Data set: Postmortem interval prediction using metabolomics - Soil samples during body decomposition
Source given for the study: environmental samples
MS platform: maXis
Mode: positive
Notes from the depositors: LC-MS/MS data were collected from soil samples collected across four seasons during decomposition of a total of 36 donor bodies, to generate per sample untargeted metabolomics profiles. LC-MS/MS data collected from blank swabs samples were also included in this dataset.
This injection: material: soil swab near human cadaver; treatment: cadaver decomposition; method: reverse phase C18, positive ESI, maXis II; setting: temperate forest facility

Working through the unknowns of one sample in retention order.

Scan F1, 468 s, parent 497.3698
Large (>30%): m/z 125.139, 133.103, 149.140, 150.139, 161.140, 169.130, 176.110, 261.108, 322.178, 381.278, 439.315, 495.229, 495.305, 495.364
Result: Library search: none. No confident formula. Low-mass fragments fit 161.140 C6H17N4O+, 149.140 C5H17N4O+.

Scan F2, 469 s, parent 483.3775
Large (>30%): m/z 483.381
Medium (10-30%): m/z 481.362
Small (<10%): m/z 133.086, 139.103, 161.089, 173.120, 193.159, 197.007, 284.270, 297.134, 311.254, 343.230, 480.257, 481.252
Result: Tentative composition C30H52NaO3+. This ion alone may not settle the call.

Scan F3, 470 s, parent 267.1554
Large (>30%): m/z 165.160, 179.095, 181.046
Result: Tentative composition C15H23O4+. This scan alone may not settle the call.

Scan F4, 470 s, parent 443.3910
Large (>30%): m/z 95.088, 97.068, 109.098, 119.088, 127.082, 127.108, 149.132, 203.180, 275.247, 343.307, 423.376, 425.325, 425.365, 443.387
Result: Tentative composition C30H51O2+. This ion alone may not settle the call. Some main peaks are unassigned, so the spectrum may be mixed.

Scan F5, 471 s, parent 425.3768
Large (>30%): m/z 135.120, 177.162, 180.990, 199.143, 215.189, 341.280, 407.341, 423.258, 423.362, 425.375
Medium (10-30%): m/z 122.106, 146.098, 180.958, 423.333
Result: Tentative composition C30H49O+. This scan alone may not settle the call. Some main peaks are unassigned, so the spectrum may be mixed.

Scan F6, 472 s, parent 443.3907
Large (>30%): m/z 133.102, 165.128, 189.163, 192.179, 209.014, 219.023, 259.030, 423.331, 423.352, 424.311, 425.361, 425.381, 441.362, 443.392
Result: Tentative composition C30H51O2+. This ion alone may not settle the call.

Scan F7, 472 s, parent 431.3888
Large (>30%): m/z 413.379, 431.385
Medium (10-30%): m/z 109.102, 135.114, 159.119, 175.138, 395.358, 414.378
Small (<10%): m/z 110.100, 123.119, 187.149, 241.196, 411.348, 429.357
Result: Tentative composition C29H51O2+.
Fragment ions: 109.102: C8H13+ | 123.119: C9H15+ | 187.149: C14H19+ | 413.379: C29H49O+ (loss of H2O) | 431.385: C29H51O2+ precursor

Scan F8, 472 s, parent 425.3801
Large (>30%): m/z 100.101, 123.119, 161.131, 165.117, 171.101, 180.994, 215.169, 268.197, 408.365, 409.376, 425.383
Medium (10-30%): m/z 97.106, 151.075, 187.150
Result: Tentative composition C30H49O+. This scan alone may not settle the call. Some main peaks are unassigned, so the spectrum may be mixed.

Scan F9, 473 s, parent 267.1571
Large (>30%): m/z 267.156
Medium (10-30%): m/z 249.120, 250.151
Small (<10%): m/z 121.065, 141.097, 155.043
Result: Tentative composition C15H23O4+. This scan alone may not settle the call.

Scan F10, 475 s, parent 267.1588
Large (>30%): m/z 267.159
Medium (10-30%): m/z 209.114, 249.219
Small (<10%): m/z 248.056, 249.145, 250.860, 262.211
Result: Tentative composition C15H23O4+. This scan alone may not settle the call.

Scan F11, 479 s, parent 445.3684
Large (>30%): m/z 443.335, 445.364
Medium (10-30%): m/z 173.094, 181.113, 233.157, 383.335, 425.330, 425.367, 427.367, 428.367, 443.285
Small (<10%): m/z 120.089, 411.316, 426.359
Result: Tentative composition C29H49O3+. This scan alone may not settle the call.

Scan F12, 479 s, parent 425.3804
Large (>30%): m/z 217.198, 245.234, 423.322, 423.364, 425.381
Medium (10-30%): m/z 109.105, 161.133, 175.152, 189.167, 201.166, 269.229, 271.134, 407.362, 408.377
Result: Tentative composition C30H49O+. This scan alone may not settle the call. Some main peaks are unassigned, so the spectrum may be mixed.

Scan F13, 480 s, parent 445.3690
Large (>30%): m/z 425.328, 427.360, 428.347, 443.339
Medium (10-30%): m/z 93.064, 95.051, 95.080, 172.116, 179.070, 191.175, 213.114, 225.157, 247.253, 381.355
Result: Tentative composition C29H49O3+. This scan alone may not settle the call.

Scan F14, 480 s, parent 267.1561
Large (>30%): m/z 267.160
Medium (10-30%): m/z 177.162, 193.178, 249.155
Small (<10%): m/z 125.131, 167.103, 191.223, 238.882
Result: Tentative composition C15H23O4+. This scan alone may not settle the call.

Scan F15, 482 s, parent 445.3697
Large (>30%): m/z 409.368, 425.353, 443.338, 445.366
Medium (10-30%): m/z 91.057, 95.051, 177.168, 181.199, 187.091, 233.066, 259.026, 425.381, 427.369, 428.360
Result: Tentative composition C29H49O3+. This scan alone may not settle the call. Some main peaks are unassigned, so the spectrum may be mixed.

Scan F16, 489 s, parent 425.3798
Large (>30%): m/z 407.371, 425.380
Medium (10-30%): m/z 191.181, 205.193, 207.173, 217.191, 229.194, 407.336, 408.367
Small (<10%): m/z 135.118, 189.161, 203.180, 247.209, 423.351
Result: Tentative composition C30H49O+.

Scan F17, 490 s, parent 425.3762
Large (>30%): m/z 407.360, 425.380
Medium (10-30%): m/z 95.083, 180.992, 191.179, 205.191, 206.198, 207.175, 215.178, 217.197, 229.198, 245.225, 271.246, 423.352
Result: Tentative composition C30H49O+.

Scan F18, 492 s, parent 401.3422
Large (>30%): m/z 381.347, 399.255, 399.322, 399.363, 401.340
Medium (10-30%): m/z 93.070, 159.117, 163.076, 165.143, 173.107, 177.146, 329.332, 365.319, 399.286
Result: Tentative composition C27H45O2+. This scan alone may not settle the call.

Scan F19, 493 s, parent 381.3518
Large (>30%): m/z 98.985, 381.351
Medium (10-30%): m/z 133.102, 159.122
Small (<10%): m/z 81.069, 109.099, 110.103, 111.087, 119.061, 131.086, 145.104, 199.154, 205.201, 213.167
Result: Tentative composition C28H45+. This scan alone may not settle the call. Some main peaks are unassigned, so the spectrum may be mixed.

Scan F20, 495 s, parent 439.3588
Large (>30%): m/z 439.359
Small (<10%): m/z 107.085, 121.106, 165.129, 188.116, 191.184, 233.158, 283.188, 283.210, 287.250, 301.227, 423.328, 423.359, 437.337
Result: Tentative composition C30H47O2+. This scan alone may not settle the call.

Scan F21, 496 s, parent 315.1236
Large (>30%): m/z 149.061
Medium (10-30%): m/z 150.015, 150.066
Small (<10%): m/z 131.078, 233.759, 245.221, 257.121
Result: [M+H]+ of C18H18O5, probably Diethylene glycol dibenzoate, O=C(OCCOCCOC(=O)c1ccccc1)c1ccccc1. This scan alone may not settle the call.
Chance of each structure for C18H18O5 [M+H]+: Diethylene glycol dibenzoate, O=C(OCCOCCOC(=O)c1ccccc1)c1ccccc1 (87%) | other (13%)
Fragment ions: 149.061: C9H9O2+

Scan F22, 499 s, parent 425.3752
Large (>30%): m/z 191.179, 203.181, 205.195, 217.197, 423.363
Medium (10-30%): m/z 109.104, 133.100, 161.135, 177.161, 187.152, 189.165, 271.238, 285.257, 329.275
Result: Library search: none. Formula candidates: C30H49O+ (score 0.62, explains 56%). Assuming C30H49O+: main product ions: 285.257 C21H33+, 217.197 C16H25+, 205.195 C15H25+, 203.181 C15H23+, 191.179 C14H23+, 189.165 C14H21+, 133.100 C10H13+.

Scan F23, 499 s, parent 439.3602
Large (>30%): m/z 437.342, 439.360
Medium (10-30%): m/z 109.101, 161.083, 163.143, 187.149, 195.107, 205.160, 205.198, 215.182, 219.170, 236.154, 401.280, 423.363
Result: Tentative composition C30H47O2+. This scan alone may not settle the call.

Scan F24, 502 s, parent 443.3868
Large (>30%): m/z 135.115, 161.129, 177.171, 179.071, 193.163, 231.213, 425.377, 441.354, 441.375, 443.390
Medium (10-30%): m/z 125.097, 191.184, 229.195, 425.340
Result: Ion formula C30H51O2+; adduct and structure open. Some main peaks are unassigned, so the spectrum may be mixed.

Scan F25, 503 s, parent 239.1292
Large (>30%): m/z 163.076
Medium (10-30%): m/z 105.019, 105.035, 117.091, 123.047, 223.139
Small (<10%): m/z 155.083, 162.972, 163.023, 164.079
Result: C13H19O4+; most likely C13H18O4 as [M+H]+. No structure assigned. Class: Benzene and substituted derivatives.
Chance of each structure for C13H18O4 [M+H]+: 3-(3-hydroxypropoxy)propyl benzoate, O=C(OCCCOCCCO)c1ccccc1 (17%) | 1-(2-hydroxypropoxy)propan-2-yl benzoate, CC(O)COCC(C)OC(=O)c1ccccc1 (9%) | 1-(1-hydroxypropan-2-yloxy)propan-2-yl benzoate, CC(CO)OCC(C)OC(=O)c1ccccc1 (7%) | 2-(2-hydroxypropoxy)propyl benzoate, CC(O)COC(C)COC(=O)c1ccccc1 (6%) | other (61%)
Fragment ions: 105.019: C3H5O4+ | 105.035: C7H5O+ | 117.091: C6H13O2+ | 163.076: C10H11O2+ (loss of C3H8O2)

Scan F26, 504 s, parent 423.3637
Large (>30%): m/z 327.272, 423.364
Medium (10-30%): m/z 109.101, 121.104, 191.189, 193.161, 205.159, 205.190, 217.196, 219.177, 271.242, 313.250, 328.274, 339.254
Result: Tentative composition C30H47O+. This scan alone may not settle the call.

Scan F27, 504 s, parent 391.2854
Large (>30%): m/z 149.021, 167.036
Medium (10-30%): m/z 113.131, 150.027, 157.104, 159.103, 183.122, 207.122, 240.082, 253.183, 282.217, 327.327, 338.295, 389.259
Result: Tentative composition C24H39O4+. Class: Benzene and substituted derivatives.
Fragment ions: 113.131: C8H17+ | 149.021: C8H5O3+ | 159.103: C8H15O3+ | 167.036: C8H7O4+

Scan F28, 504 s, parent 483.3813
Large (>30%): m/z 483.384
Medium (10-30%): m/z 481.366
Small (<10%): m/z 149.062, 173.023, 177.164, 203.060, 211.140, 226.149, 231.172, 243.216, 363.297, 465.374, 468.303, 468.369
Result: Tentative composition C30H52NaO3+. This ion alone may not settle the call.

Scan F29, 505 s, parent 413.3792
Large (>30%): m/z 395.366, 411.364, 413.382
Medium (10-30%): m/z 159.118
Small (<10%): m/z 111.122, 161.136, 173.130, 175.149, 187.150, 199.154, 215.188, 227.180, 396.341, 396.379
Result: Tentative composition C29H49O+.
